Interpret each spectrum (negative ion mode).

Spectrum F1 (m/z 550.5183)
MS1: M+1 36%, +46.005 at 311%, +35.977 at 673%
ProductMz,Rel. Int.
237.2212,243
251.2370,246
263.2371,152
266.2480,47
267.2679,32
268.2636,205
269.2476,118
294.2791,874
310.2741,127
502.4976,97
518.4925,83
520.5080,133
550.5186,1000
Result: Composition C35H68NO3-; not identified further. Another ion of the same compound would help confirm this. It comes off at 6.0 min. Collision energy 30.

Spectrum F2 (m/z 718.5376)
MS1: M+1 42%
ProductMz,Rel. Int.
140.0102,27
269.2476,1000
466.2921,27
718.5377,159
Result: Ion formula probably C39H77NO8P-. A better scan would help confirm this. It comes off at 6.3 min. Collision energy 30.

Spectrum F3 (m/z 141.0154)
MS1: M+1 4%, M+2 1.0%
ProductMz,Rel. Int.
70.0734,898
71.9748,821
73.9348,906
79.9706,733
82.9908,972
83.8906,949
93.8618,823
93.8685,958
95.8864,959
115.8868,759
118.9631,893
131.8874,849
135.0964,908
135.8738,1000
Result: Reads as inorganic or metal-containing ion. It comes off at 8.3 min. Collision energy 30.

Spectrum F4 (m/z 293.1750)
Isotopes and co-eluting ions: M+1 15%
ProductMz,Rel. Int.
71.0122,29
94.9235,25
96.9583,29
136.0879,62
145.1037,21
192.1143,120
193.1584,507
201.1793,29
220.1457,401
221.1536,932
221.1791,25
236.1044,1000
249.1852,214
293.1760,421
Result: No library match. No confident formula. Neutral losses: CO2 to 249.1852. It comes off at 12.4 min. Collision energy 30.

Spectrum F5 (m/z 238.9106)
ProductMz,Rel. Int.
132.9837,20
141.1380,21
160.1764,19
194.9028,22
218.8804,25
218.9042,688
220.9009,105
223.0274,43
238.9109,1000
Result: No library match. No confident formula. Neutral losses: H2O to 220.9009, HF to 218.9042. It comes off at 13.0 min. Collision energy 30.

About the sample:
Organism: Homo sapiens
Acquired on: Thermo Q Exactive Plus Orbitrap
Preparation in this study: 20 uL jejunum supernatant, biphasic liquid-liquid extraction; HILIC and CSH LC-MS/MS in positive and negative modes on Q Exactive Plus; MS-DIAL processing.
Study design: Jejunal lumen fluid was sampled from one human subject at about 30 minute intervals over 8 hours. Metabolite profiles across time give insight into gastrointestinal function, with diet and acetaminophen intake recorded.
This injection: material: jejunum lumen supernatant; method: CSH, negative mode; time: time point 19; factor: Time point 19
Title: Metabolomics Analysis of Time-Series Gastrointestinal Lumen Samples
